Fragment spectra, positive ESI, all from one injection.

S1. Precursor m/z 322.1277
84.9594 ... 5
103.0539 ... 6 C8H7+
131.0490 ... 51 C9H7O+
149.0594 ... 100 C9H9O2+
163.0385 ... 8 C9H7O3+
191.0341 ... 5 C10H7O4+
203.0342 ... 4 C11H7O4+
205.0497 ... 5 C11H9O4+
223.0272 ... 6
241.0378 ... 4
251.0228 ... 5
259.0597 ... 14 C14H11O5+
269.0321 ... 5
281.0286 ... 5
Call: Ion formula probably C16H20NO6+. Confidence 0.64. RT = 6.8 min

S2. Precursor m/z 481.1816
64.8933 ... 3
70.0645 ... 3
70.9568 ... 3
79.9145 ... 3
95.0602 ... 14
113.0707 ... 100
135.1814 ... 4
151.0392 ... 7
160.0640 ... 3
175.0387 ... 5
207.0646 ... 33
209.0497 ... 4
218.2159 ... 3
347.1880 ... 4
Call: Small ions: 113.0707 C5H9N2O+, 95.0602 C5H7N2+. Formula candidates: C22H29N2O10+, score 0.10. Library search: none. RT = 6.8 min

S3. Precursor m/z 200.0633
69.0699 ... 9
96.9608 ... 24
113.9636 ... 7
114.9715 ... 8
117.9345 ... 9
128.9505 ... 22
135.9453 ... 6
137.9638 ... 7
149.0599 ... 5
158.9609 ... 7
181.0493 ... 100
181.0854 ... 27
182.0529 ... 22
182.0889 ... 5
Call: Ion formula probably C9H11O5+. What was isolated is the M+1 isotope of that ion. Confidence 0.72. RT = 6.9 min

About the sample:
Organisms in the study include: Bacteria, Fungi
Mass spectrometer: Q Exactive Plus
Preparation in this study: Wood shavings (20 mg) extracted in 50/50 methanol/water overnight; swabs extracted in ethanol; dried and reconstituted in 5% acetonitrile/water with 0.1% formic acid; reverse phase LC-MS/MS on Q Exactive Plus.
Extract: 50% methanol soak
Method: reverse phase LC-MS/MS, Q Exactive Plus
Material: wood shavings extract
Dataset: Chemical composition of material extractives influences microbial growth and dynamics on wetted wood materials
Tags: metabolomics, built environment, wood
MassIVE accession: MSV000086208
